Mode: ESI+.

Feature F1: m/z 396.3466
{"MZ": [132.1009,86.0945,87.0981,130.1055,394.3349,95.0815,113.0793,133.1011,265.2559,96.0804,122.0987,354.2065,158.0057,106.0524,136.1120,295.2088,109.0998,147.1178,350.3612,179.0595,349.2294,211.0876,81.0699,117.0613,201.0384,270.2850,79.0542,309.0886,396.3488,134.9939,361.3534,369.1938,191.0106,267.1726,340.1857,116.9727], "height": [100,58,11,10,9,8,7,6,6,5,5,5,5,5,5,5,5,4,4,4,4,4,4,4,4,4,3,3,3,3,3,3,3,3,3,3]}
Probably FA 18:1 amide of leucine, C24H45NO3, as [M+H]+. This scan alone may not settle the call. Confidence 0.71. RT = 7.0 min

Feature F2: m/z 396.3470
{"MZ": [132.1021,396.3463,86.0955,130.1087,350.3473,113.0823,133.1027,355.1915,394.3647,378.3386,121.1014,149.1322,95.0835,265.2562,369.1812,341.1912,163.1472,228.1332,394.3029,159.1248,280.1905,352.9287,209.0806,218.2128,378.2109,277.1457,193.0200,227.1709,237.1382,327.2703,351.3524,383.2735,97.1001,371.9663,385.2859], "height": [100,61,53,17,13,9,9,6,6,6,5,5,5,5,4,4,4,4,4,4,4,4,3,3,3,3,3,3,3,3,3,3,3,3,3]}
The ion is C24H46NO3+. This scan alone may not settle the call. RT = 7.1 min

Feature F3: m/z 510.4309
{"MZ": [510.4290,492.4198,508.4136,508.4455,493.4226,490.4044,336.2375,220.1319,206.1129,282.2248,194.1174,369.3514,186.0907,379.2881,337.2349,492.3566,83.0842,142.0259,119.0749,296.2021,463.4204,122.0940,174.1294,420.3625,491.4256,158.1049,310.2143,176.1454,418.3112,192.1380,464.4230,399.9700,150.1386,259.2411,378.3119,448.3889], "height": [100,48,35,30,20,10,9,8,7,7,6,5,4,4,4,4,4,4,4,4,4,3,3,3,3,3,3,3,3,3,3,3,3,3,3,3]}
Losses from the precursor: H2O to 492.4198. Tentative composition C34H56NO2+. This scan alone may not settle the call. RT = 7.1 min

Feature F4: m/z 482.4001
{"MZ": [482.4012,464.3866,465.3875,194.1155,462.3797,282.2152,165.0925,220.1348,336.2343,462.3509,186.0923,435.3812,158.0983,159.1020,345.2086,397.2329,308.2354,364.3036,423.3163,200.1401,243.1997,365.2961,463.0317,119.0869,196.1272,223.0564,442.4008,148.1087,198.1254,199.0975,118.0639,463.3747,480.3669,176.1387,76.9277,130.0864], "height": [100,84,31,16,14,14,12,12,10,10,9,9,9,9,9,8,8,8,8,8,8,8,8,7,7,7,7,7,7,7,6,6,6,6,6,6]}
Losses from the precursor: H2O to 464.3866. Small ions: 118.0639 C8H8N+. No confident formula. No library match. RT = 7.1 min

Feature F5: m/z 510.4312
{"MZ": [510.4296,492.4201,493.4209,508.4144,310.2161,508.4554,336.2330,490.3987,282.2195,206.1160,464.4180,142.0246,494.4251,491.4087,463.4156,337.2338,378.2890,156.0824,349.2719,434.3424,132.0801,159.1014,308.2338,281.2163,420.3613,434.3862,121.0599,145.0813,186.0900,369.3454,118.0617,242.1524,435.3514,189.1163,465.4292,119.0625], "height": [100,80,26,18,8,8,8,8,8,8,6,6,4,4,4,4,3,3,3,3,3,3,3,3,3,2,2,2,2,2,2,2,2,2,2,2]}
Losses from the precursor: H2O to 492.4201. Tentative composition C34H56NO2+. This scan alone may not settle the call. RT = 7.1 min

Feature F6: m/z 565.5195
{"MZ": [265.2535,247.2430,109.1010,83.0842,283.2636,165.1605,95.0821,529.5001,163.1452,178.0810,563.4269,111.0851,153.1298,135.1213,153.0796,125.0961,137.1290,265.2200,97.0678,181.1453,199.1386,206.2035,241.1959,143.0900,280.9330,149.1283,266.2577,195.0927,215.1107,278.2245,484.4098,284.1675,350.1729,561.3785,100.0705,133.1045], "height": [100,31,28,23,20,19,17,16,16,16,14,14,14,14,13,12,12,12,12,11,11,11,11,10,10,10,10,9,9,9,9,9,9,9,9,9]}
Tentative composition C36H69O4+. RT = 7.1 min

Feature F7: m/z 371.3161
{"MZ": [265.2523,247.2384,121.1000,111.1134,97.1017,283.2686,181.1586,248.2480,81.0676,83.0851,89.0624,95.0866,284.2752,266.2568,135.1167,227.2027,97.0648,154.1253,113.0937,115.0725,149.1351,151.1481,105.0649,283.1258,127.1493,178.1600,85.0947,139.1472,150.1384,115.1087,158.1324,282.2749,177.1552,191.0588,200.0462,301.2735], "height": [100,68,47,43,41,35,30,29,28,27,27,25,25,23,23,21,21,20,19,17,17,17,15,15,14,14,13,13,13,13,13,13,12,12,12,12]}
Tentative composition C22H43O4+. Some main peaks are unassigned, so the spectrum may be mixed. RT = 7.2 min

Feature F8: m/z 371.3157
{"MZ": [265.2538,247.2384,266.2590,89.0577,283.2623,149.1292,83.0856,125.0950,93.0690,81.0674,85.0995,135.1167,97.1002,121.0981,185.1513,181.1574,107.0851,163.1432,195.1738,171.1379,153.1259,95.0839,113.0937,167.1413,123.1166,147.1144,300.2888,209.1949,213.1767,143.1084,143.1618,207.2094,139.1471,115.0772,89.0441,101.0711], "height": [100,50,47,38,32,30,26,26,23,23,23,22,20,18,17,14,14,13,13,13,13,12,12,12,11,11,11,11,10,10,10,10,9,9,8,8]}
Likely formula C22H42O4 ([M+H]+, ion C22H43O4+). RT = 7.2 min

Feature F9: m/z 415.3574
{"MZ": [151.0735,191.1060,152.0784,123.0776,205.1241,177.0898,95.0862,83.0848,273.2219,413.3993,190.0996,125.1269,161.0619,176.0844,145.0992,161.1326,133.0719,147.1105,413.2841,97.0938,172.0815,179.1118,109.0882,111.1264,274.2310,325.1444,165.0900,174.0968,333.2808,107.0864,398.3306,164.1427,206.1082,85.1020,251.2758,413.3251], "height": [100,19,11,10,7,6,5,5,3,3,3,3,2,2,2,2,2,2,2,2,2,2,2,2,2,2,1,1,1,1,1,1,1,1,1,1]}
Tentative composition C28H47O2+. This scan alone may not settle the call. Confidence 0.81. RT = 7.2 min.
Chance of each structure for C28H46O2 [M+H]+: 10% dehydro-gamma-tocopherol, Cc1c(O)cc2c(c1C)OC(C)(CCCC(C)CCCC(C)CCCC(C)C)C=C2 | 6% CC(=CCCC1(C)CCc2cc(O)c(C)c(C)c2O1)CCCC(C)CCCC(C)C | 6% CC(C)=CCCC(C)CCCC(C)CCCC1(C)CCc2cc(O)c(C)c(C)c2O1 | 4% CC(=CCCC(C)CCCC1(C)CCc2c(C)c(O)cc(C)c2O1)CCCC(C)C | 4% CC(=CCCC(C)CCCC1(C)CCc2cc(O)c(C)c(C)c2O1)CCCC(C)C | 70% something else

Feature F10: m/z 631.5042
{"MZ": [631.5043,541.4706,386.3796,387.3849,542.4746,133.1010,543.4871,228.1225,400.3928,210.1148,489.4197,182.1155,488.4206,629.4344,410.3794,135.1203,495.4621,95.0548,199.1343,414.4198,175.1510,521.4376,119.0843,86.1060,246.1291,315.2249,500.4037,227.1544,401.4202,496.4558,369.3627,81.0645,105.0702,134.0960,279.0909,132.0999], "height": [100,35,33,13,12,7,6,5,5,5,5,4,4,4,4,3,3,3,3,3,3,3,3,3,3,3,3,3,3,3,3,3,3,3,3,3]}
Small ions: 134.0960 C9H12N+, 133.1010 C10H13+, 119.0843 C9H11+. No confident formula. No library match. RT = 7.2 min

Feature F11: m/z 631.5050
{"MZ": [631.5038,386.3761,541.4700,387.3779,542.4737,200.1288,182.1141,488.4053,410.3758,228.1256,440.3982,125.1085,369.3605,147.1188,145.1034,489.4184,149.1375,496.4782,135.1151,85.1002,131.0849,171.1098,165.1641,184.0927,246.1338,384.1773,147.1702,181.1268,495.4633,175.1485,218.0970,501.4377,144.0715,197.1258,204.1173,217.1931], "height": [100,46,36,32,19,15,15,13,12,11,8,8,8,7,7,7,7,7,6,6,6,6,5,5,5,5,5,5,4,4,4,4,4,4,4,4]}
Small ions: 131.0849 C10H11+, 85.1002 C6H13+. No confident formula. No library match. RT = 7.3 min

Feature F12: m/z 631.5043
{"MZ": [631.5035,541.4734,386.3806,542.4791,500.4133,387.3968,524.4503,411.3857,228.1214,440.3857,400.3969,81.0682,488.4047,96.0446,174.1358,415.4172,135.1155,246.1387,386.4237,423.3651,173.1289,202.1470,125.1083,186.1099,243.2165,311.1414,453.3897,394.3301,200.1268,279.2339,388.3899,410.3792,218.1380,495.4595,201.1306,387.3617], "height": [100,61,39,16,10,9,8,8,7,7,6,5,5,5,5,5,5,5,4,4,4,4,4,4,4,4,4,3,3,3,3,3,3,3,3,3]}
Small ions: 135.1155 C10H15+, 96.0446 C5H6NO+. No confident formula. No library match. RT = 7.3 min

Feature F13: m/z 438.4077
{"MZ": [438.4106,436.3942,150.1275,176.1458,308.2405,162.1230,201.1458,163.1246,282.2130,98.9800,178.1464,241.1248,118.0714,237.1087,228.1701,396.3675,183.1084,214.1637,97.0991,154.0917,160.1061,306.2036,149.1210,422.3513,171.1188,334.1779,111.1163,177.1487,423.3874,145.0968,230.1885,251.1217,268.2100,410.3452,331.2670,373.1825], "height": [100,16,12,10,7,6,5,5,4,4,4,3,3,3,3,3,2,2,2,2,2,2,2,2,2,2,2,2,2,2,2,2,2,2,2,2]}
Small ions: 150.1275 C10H16N+, 111.1163 C8H15+. No confident formula. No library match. RT = 7.3 min

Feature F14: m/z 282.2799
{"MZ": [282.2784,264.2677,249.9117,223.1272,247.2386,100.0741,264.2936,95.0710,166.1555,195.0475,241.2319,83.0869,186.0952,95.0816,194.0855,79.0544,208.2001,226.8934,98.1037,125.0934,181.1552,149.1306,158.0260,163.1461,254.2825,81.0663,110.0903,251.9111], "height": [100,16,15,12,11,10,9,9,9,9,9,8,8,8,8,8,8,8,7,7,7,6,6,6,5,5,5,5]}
Losses from the precursor: H2O to 264.2677. The ion is C18H36NO+. This scan alone may not settle the call. RT = 7.3 min

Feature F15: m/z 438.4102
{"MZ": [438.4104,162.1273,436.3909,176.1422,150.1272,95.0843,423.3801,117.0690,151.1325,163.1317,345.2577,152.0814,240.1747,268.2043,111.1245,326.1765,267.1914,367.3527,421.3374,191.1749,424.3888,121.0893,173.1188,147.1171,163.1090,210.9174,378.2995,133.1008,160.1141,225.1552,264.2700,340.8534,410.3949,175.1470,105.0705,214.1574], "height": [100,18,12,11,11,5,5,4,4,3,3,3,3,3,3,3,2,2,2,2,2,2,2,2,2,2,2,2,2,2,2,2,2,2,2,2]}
Small ions: 162.1273 C11H16N+, 150.1272 C10H16N+, 133.1008 C10H13+, 117.0690 C9H9+, 95.0843 C7H11+. Tentative formulas, best first: C31H52N+, score 0.58. The first would be C31H51N as [M+H]+. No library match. RT = 7.3 min

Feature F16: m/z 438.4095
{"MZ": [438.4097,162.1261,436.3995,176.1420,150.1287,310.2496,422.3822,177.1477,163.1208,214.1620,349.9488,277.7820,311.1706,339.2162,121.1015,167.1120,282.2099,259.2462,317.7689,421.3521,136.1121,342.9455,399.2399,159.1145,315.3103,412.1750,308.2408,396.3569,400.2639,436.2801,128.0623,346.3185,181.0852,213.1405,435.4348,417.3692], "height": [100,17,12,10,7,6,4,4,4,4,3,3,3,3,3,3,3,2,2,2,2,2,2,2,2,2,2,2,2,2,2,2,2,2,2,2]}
Small ions: 162.1261 C11H16N+, 136.1121 C9H14N+. No confident formula. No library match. RT = 7.3 min

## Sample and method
Source: Homo sapiens
MS platform: maXis
Sample: method: reverse phase C18, ESI positive, maXis II; clinical group: healthy; material: feces; extract: methanol-water (1:1)
Study: twin study
Tags: fecal, NAFLD, twins
Accession: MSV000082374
